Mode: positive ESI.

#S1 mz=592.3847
102.0663 84 C3H8N3O+
111.0720 9
117.0901 7 C6H13O2+
118.0681 5 C5H12NS+
124.0798 65
131.0690 7 C6H11O3+
133.0853 100
134.0883 5
144.0760 14 C5H10N3O2+
146.0929 33
155.0987 13
166.0904 13 C6H16NO2S+
168.1066 7
177.1121 37
188.1028 9 C7H14N3O3+
190.1201 5
221.1379 7
358.2156 14
Interpretation: C31H54N5O4S+; most likely C31H53N5O4S as [M+H]+. No structure assigned. A better scan would help confirm this. (p = 0.87). Eluted at 7.5 min.

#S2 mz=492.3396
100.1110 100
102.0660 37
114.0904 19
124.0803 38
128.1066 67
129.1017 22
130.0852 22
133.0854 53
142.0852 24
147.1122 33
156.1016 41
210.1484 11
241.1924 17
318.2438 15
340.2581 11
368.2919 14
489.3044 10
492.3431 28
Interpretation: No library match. Ranked ion formulas (unconfirmed): C27H46N3O5+, score 0.17. Small ions: 100.1110 C6H14N+. Eluted at 7.7 min.

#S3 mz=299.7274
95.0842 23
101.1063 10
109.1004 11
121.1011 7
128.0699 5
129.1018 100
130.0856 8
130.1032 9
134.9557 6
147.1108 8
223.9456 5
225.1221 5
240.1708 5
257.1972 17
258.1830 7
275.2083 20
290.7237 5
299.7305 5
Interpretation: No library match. No formula scored well. Eluted at 7.0 min.

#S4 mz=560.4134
114.0903 3
142.0856 4 C7H12NO2+
185.1647 18 C10H21N2O+
186.1680 2
196.1331 10 C11H18NO2+
197.1363 1
213.1597 28 C11H21N2O2+
214.1629 3
227.1753 2
235.1805 2
326.2438 100
327.2468 19
328.2493 2
439.3275 26
440.3305 6
Interpretation: Tentatively CNC(C(=O)NC(C(=O)N(C)C(C(=O)N(C)C(C(=O)NCCc1ccccc1)C(C)C)C(C)C)C(C)C)C(C)C or a related isomer (C31H53N5O4, [M+H]+). (p = 0.55). Eluted at 7.3 min.
Possible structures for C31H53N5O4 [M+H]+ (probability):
  CNC(C(=O)NC(C(=O)N(C)C(C(=O)N(C)C(C(=O)NCCc1ccccc1)C(C)C)C(C)C)C(C)C)C(C)C, p=55%
  CC(C)C(N)C(=O)N(C)C(C(=O)N(C)C(C(=O)N(C)C(C(=O)NCCc1ccccc1)C(C)C)C(C)C)C(C)C (in silico), p=4%
  other, p=41%

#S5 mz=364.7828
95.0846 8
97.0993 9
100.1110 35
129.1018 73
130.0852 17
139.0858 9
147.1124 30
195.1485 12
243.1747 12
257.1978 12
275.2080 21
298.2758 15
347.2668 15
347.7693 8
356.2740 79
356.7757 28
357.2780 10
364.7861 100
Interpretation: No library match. No formula scored well. Small ions: 100.1110 C6H14N+, 97.0993 C7H13+. Eluted at 7.0 min.

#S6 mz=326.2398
95.0842 4
100.0746 53 C5H10NO+
101.1067 3
114.0906 42 C6H12NO+
115.0939 4
121.1005 3
128.0695 4
129.1010 24 C6H13N2O+
142.0859 3
144.0442 4 C9H6NO+
151.0857 8 C8H11N2O+
152.9466 8
185.1649 100 C10H21N2O+
186.1676 10
196.1324 6 C11H18NO2+
213.1606 33
214.1600 4 C15H20N+
326.2440 6 C17H32N3O3+ precursor
Interpretation: Best ion formula, uncertain: C17H32N3O3+. May be an in-source fragment. (p = 0.90). Eluted at 7.2 min.

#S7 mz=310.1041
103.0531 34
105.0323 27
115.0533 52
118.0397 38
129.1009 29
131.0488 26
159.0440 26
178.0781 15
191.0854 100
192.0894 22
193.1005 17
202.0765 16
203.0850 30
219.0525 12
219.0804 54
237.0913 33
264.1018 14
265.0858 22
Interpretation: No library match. Ranked ion formulas (unconfirmed): C18H16NO4+, score 0.81; C10H20N3O6S+, score 0.13. The first would be C18H15NO4 as [M+H]+. Assuming C18H16NO4+: peaks explained: 265.0858 C17H13O3+, 264.1018 C17H14NO2+, 237.0913 C16H13O2+, 219.0804 C16H11O+, 203.0850 C16H11+, 193.1005 C15H13+, 191.0854 C15H11+, 159.0440 C10H7O2+, 131.0488 C9H7O+, 115.0533 C9H7+, 105.0323 C7H5O+, 103.0531 C8H7+. Eluted at 7.4 min.

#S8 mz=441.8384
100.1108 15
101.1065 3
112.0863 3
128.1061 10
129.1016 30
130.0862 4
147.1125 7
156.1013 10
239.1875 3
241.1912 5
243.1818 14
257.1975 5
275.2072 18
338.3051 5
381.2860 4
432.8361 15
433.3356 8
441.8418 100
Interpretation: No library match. No formula scored well. Small ions: 101.1065 C5H13N2+, 100.1108 C6H14N+. Eluted at 6.9 min.

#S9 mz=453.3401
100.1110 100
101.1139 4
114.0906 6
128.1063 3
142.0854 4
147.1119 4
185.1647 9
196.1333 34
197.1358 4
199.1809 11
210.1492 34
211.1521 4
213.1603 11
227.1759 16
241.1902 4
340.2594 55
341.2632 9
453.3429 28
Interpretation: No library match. Ranked ion formulas (unconfirmed): C24H45N4O4+, score 0.12. Small ions: 100.1110 C6H14N+. Eluted at 7.5 min.

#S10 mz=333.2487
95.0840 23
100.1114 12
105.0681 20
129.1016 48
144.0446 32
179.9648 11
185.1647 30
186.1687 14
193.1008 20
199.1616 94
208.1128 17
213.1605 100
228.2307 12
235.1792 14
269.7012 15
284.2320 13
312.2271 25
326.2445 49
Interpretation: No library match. No formula scored well. Small ions: 100.1114 C6H14N+. Eluted at 7.6 min.

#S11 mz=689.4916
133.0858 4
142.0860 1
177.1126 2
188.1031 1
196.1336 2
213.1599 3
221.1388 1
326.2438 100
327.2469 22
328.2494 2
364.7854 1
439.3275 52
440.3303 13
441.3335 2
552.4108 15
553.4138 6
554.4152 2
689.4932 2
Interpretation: C37H65N6O6+; most likely C37H64N6O6 as [M+H]+. No structure assigned. (p = 0.70). Eluted at 7.0 min.
Possible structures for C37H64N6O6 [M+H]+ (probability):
  CNC(C(=O)NC(C(=O)N(C)C(C(=O)N(C)C(C(=O)N(C)C(C(=O)NCCc1ccc(O)cc1)C(C)C)C(C)C)C(C)C)C(C)C)C(C)C, p=8%
  CNC(C(=O)NC(C(=O)N(C)C(C(=O)N(C)C(C(=O)N(C)C(C(=O)NCC(O)c1ccccc1)C(C)C)C(C)C)C(C)C)C(C)C)C(C)C, p=7%
  CNC(C(=O)NC(C(=O)N(C)C(C(=O)N(C)C(C(=O)N(C)C(C(=O)NCCc1ccccc1O)C(C)C)C(C)C)C(C)C)C(C)C)C(C)C (in silico), p=5%
  CNC(C(=O)NC(C(=O)N(C)C(C(=O)N(C)C(C(=O)N(C)C(C(=O)NCCc1cccc(O)c1)C(C)C)C(C)C)C(C)C)C(C)C)C(C)C (in silico), p=3%
  other, p=77%

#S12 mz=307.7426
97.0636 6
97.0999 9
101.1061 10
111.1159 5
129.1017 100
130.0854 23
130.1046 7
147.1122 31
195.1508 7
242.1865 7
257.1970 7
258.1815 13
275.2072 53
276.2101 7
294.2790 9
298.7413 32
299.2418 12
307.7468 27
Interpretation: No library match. No formula scored well. Small ions: 101.1061 C5H13N2+, 97.0999 C7H13+. Eluted at 7.7 min.

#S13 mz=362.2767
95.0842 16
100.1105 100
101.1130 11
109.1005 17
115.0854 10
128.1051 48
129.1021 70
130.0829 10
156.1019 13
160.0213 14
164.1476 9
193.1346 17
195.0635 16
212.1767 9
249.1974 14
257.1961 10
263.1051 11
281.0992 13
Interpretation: Best ion formula, uncertain: C19H38NO5+. The selected precursor is its M+2 isotope peak. (p = 0.56). Eluted at 7.7 min.

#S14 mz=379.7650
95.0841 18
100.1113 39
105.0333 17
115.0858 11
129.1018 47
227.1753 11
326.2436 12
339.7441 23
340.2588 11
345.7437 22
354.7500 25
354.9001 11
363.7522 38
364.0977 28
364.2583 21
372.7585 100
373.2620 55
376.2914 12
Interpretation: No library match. No formula scored well. Small ions: 115.0858 C5H11N2O+, 100.1113 C6H14N+. Eluted at 7.6 min.

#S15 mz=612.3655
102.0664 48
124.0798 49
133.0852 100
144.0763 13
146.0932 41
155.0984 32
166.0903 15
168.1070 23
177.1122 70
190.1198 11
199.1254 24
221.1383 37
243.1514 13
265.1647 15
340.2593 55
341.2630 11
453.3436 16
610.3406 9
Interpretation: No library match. Ranked ion formulas (unconfirmed): C32H55NO8P+, score 0.10. Eluted at 7.4 min.

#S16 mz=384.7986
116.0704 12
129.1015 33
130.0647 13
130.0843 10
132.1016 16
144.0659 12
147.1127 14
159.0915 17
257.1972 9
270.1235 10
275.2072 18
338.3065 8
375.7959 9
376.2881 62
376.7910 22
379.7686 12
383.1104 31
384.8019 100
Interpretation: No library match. No formula scored well. Small ions: 116.0704 C5H10NO2+. Eluted at 7.5 min.

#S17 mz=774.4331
130.0643 28 C9H8N+
144.0650 9 C6H10NO3+
159.0917 40 C10H11N2+
245.1860 6
253.0975 10
270.1236 16
284.1242 8
296.1243 24
312.1344 22
330.1448 9
413.1820 100
414.1854 23
431.1922 32
432.1961 7
512.2501 69
513.2526 18
530.2605 24 C26H36N5O7+
531.2634 6
Interpretation: C38H60N7O10+; most likely C38H59N7O10 as [M+H]+. No structure assigned. (p = 0.80). Eluted at 7.4 min.

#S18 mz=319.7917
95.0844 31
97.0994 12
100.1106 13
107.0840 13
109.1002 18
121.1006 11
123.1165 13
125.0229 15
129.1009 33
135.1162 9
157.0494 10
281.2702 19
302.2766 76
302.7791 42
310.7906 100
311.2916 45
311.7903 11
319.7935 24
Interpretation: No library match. No formula scored well. Small ions: 100.1106 C6H14N+, 97.0994 C7H13+. Eluted at 7.4 min.

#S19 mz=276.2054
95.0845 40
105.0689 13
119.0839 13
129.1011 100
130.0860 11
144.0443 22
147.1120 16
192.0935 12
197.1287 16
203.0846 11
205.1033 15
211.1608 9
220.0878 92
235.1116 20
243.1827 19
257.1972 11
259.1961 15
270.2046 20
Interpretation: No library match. No formula scored well. Eluted at 7.0 min.

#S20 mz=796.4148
133.0858 3
159.0915 2 C10H11N2+
177.1118 2
413.1827 5
414.1843 2
431.1922 2
512.2507 4
513.2510 2
530.2581 2
570.2521 3
637.3330 2
639.3105 2
665.3240 2
683.3359 12
684.3400 4
724.3283 2 C33H47N7NaO10+ (C5H12 lost)
752.3907 2
796.4177 100 C38H59N7NaO10+ precursor
Interpretation: C38H59N7NaO10+; most likely C38H59N7O10 as [M+Na]+. No structure assigned. Another ion of the same compound would help confirm this. (p = 0.70). Eluted at 7.5 min.

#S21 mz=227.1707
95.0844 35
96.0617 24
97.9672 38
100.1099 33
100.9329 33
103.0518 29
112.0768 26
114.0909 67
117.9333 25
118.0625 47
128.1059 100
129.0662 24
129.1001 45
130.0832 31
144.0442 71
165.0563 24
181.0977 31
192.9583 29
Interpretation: Possibly a dimer of the ion at 114.0909. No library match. No formula scored well. Small ions: 100.1099 C6H14N+. Eluted at 7.0 min.

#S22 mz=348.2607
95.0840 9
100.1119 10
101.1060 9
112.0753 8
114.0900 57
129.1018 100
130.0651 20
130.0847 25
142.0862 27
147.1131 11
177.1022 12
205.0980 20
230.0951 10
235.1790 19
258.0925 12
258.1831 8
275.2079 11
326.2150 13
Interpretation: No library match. Ranked ion formulas (unconfirmed): C20H34N3O2+, score 0.25. Small ions: 101.1060 C5H13N2+, 100.1119 C6H14N+. Eluted at 7.3 min.

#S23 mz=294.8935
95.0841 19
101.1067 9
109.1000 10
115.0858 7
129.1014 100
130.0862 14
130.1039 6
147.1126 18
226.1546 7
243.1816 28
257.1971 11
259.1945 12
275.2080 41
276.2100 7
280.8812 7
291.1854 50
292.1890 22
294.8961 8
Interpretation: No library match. No formula scored well. Eluted at 6.9 min.

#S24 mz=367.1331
100.1110 11
105.0325 67 C7H5O+
106.0359 3
109.0247 2
114.0901 4
118.0645 3
129.1012 7
130.0646 2
157.1366 2
178.0782 3
179.0860 12 C14H11+
195.0625 41
196.0651 4
207.0805 8 C15H11O+
227.1749 3
281.0994 61
282.1033 8
367.1363 100 C16H24NaO8+ precursor
Interpretation: Best ion formula, uncertain: C16H24NaO8+. (p = 0.81). Eluted at 7.6 min.

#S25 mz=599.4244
100.1106 2
102.0664 2
114.0905 2
124.0796 2
133.0851 2
142.0859 3
185.1648 12 C10H21N2O+
186.1684 2
196.1338 7 C11H18NO2+
213.1600 20
214.1637 2
227.1749 2
274.1920 2
326.2439 100
327.2468 20
328.2512 3
439.3279 25
440.3307 6
Interpretation: Tentatively Rhabdopeptide I, CNC(C(=O)NC(C(=O)N(C)C(C(=O)N(C)C(C(=O)NCCc1c[nH]c2ccccc12)C(C)C)C(C)C)C(C)C)C(C)C or a related isomer (C33H54N6O4, [M+H]+). Class: Carboxylic acids and derivatives. (p = 0.53). Eluted at 7.2 min.
Possible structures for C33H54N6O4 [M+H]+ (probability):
  Rhabdopeptide I, CNC(C(=O)NC(C(=O)N(C)C(C(=O)N(C)C(C(=O)NCCc1c[nH]c2ccccc12)C(C)C)C(C)C)C(C)C)C(C)C, p=53%
  CC(C)C(N)C(=O)N(C)C(C(=O)N(C)C(C(=O)N(C)C(C(=O)NCCc1c[nH]c2ccccc12)C(C)C)C(C)C)C(C)C (in silico), p=3%
  other, p=44%

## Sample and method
Species: Photorhabdus or Xenorhabdus
MS platform: impact
Preparation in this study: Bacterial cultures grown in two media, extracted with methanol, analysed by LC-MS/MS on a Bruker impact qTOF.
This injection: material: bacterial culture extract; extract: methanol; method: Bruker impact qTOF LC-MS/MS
Title: PhotoXeno Thai screen
Accession: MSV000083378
